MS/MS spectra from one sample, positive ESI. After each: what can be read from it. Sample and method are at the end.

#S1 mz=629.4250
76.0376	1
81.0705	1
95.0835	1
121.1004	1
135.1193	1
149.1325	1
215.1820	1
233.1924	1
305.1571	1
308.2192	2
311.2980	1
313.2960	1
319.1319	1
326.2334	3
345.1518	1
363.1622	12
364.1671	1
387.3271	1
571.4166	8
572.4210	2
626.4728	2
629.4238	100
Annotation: [M+Na]+ of C32H62O10; a weak lead is CCCCCCCCCCCCCCCCCC(=O)OCCOCCOCCOCCOCCOCCOCC(=O)O or something close to it. This scan alone may not settle the call. Observed at 6.4 min.
Possible structures for C32H62O10 [M+Na]+ (probability): 0.57 CCCCCCCCCCCCCCCCCC(=O)OCCOCCOCCOCCOCCOCCOCC(=O)O; 0.04 polysorbate 60, CCCCCCCCCCCCCCCCCC(=O)OCCOCC(OCCO)C1OCC(OCCO)C1OCCO; 0.39 other

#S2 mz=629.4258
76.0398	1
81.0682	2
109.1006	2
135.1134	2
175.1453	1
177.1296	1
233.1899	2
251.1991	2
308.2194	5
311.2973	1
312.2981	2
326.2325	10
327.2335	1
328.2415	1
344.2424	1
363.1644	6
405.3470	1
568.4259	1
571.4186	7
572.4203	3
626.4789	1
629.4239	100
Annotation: Ion formula C32H62NaO10+; adduct and structure open. This scan alone may not settle the call. Observed at 6.4 min.

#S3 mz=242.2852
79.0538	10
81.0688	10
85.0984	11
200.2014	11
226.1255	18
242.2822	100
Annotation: Best ion formula, uncertain: C16H36N+. This scan alone may not settle the call. Observed at 6.4 min.

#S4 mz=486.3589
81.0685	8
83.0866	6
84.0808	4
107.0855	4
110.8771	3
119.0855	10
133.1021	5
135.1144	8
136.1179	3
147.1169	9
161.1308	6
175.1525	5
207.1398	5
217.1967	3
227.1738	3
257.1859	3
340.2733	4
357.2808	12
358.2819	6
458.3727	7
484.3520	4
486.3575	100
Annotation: Assigned ions: 147.1169 C11H15+, 119.0855 C9H11+, 107.0855 C8H11+, 84.0808 C5H10N+. Best ion formula, uncertain: C30H48NO4+. Observed at 6.5 min.

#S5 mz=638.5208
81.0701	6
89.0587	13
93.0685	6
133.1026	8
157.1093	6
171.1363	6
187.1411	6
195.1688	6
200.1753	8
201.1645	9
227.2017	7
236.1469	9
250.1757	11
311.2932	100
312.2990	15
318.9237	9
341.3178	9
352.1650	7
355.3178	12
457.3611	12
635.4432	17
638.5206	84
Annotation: Peaks explained: 341.3178 C25H41+, 311.2932 C20H39O2+, 81.0701 C6H9+. Best ion formula, uncertain: C34H72NO9+. Observed at 6.5 min.

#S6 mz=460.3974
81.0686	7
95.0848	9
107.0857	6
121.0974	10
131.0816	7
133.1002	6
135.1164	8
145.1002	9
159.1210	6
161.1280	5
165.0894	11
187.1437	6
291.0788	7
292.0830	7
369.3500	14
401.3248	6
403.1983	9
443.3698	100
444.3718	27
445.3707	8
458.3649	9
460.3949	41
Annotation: Best ion formula, uncertain: C30H54NS+. This scan alone may not settle the call. Observed at 6.5 min.

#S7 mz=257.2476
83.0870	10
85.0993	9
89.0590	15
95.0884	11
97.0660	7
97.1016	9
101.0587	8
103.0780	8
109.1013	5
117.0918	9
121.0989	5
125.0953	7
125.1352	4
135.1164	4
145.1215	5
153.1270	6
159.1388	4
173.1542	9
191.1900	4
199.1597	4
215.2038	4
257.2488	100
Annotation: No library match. No formula scored well. Low-mass fragments fit 97.1016 C7H13+, 89.0590 C4H9O2+. Observed at 6.6 min.

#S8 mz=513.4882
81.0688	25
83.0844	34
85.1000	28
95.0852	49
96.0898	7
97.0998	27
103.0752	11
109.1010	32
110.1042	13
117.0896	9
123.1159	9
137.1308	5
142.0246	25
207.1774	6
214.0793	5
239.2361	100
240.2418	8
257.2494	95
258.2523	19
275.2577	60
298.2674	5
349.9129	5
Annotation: Possibly a dimer of the ion at 257.2494. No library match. No formula scored well. Low-mass fragments fit 109.1010 C8H13+, 103.0752 C5H11O2+, 95.0852 C7H11+. Observed at 6.6 min.

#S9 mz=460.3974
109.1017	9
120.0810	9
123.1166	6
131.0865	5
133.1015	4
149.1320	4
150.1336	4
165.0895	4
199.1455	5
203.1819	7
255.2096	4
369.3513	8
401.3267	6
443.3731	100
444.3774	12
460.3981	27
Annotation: Best ion formula, uncertain: C30H54NS+. This scan alone may not settle the call. Observed at 6.6 min.

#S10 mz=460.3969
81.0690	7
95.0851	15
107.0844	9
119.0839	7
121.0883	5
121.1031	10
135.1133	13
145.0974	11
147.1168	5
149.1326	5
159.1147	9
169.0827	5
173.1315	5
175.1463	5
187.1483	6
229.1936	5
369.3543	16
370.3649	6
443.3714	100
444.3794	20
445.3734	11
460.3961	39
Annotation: Fragments: 443.3714 C30H51S+, 369.3543 C24H49S+. Best ion formula, uncertain: C30H54NS+. Observed at 6.6 min.

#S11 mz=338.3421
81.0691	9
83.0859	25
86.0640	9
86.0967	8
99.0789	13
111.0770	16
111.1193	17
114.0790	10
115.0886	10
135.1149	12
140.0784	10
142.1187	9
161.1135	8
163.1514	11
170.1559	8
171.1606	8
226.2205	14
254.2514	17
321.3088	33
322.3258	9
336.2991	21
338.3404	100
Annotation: Fragments: 83.0859 C6H11+, 81.0691 C6H9+. Best ion formula, uncertain: C22H44NO+. Some main peaks are unassigned, so the spectrum may be mixed. Observed at 6.7 min.

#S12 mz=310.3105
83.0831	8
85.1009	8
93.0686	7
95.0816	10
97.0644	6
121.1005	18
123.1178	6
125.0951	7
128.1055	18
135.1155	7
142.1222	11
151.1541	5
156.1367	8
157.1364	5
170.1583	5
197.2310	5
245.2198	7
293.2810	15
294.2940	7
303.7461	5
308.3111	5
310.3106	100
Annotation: Assigned ions: 142.1222 C8H16NO+, 135.1155 C10H15+, 125.0951 C8H13O+, 121.1005 C9H13+, 97.0644 C6H9O+, 85.1009 C6H13+. Likely the lipid FA 20:1 amide (C20H39NO, [M+H]+). Observed at 6.7 min.

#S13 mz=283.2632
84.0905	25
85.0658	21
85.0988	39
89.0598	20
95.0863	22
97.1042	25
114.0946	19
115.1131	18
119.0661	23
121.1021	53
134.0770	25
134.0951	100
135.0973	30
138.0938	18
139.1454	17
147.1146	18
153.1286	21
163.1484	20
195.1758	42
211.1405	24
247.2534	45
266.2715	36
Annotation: Best ion formula, uncertain: C18H35O2+. May be an in-source fragment. Observed at 6.7 min.

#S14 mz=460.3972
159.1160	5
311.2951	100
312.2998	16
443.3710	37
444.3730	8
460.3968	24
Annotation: Best ion formula, uncertain: C30H54NS+. This scan alone may not settle the call. Some main peaks are unassigned, so the spectrum may be mixed. Observed at 6.8 min.

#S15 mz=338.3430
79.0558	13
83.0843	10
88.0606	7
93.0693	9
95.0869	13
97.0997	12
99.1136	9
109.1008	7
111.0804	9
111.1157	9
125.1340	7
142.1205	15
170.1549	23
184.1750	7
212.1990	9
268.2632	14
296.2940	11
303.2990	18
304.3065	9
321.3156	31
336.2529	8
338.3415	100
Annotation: Main product ions: 321.3156 C22H41O+, 268.2632 C17H34NO+. A weak lead: FA 22:1 amide, C22H43NO, [M+H]+. Observed at 6.8 min.

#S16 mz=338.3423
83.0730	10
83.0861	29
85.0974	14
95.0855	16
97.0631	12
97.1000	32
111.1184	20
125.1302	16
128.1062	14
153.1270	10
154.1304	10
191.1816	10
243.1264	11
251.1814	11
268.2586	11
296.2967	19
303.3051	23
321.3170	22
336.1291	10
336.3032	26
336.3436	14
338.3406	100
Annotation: Main product ions: 97.1000 C7H13+, 83.0861 C6H11+. Likely the lipid FA 22:1 amide (C22H43NO, [M+H]+). Observed at 6.8 min.

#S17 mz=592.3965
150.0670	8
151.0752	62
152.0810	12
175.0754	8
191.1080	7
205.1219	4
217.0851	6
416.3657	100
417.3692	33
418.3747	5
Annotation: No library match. Tentative formulas, best first: C32H54N3O7+ 0.10. Observed at 6.8 min.

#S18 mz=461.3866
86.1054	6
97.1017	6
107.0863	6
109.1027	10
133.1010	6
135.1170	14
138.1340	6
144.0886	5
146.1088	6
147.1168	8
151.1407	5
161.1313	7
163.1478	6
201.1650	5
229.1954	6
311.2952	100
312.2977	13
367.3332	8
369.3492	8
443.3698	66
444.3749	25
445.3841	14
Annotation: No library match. No formula scored well. Low-mass fragments fit 161.1313 C12H17+, 147.1168 C11H15+, 135.1170 C10H15+. Observed at 6.8 min.

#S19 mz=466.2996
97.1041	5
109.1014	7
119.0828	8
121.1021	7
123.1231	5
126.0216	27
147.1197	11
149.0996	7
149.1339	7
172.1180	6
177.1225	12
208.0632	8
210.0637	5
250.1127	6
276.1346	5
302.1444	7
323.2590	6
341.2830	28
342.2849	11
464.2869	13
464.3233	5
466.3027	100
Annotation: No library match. No formula scored well. Low-mass fragments fit 172.1180 C6H14N5O+, 109.1014 C8H13+. Observed at 6.8 min.

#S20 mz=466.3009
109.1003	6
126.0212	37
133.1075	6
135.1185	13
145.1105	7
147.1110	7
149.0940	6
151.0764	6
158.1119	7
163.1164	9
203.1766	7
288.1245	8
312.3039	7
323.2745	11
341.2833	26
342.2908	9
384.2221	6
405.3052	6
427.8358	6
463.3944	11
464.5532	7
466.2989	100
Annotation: Ion formula C26H44NO4S+; adduct and structure open. This scan alone may not settle the call. Observed at 6.9 min.

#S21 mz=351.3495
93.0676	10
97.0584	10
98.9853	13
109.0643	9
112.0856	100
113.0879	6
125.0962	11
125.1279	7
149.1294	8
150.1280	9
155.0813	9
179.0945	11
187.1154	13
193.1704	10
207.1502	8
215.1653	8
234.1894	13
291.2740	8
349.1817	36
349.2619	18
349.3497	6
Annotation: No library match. No formula scored well. Low-mass fragments fit 150.1280 C10H16N+, 125.0962 C8H13O+. Observed at 6.9 min.

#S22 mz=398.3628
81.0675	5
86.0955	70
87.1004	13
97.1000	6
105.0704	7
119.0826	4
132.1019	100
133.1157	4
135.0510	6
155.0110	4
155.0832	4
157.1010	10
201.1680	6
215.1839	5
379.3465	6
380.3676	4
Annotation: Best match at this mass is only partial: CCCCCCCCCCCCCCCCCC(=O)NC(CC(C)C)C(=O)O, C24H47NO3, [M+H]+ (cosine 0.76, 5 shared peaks). Tentative formulas, best first: C24H48NO3+ 0.91. The first would be C24H47NO3 as [M+H]+. If C24H48NO3+: assigned ions: 157.1010 C12H13+, 132.1019 C6H14NO2+, 105.0704 C8H9+, 97.1000 C7H13+, 86.0955 C5H12N+. Observed at 6.9 min.

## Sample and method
Species: Homo sapiens
MS platform: maXis
Sample metadata: treatment: diet with more than 30 types of plants; method: maXis QTOF LC-MS
Title: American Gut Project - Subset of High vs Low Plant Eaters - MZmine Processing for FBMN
